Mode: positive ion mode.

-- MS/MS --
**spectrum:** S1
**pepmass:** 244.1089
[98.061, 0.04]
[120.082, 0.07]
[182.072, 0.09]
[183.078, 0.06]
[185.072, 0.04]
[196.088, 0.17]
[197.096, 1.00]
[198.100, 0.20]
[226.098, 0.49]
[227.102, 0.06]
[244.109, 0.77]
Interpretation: Ion C13H14N3O2+, likely [M+H]+ of C13H13N3O2; structure open. Eluted at 496 s.
Annotated peaks: 98.061 C5H8NO+ | 120.082 C8H10N+ | 182.072 C11H8N3+ loss of C2H6O2 | 185.072 C11H9N2O+ loss of C2H5NO | 196.088 C12H10N3+ loss of CH4O2 | 226.098 C13H12N3O+ loss of H2O | 244.109 precursor

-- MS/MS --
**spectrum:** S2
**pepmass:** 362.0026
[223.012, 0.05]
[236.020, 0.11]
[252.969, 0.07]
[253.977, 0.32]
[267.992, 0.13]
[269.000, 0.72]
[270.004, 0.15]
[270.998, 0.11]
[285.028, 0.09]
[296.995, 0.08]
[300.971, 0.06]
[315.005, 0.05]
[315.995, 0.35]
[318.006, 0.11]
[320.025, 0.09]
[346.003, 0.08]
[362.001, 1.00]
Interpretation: Reads as metal adduct ion. Eluted at 581 s.

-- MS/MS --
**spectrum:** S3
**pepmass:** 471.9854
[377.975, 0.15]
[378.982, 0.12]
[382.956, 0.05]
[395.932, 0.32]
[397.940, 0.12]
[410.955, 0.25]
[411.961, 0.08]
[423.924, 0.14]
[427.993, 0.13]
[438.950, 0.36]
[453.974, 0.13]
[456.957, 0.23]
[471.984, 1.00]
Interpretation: Precursor loses H2O to 453.974, CO2 to 427.993. No confident formula. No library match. Eluted at 625 s.

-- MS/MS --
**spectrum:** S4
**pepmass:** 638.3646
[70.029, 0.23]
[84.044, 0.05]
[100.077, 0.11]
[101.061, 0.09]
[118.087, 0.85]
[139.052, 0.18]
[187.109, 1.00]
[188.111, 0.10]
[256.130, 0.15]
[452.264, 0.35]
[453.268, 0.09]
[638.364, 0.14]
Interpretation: Low-mass fragments fit 118.087 C5H12NO2+, 70.029 C3H4NO+. No confident formula. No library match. Eluted at 668 s.

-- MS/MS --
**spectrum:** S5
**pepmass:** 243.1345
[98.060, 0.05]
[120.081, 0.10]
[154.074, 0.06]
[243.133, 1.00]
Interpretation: Tentative composition C11H19N2O4+. Eluted at 699 s.
Annotated peaks: 98.060 C5H8NO+ | 120.081 C8H10N+ | 243.133 precursor

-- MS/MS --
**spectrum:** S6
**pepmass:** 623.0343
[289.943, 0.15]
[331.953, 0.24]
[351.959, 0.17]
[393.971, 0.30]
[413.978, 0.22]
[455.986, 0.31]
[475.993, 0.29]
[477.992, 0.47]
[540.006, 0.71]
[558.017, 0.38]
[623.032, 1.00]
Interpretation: Ranked ion formulas (unconfirmed): C21H19O22+, score 0.14. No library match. Eluted at 1409 s.

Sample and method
Sample origin: Burkholderia
Acquired on: impact
Extract: solid-phase extraction
Strain: Burkholderia cenocepacia J2315
Medium: LB
Time: 48 h
Title: Burkholderia trimethoprim LB
Keywords: Burkholderia, Trimethoprim
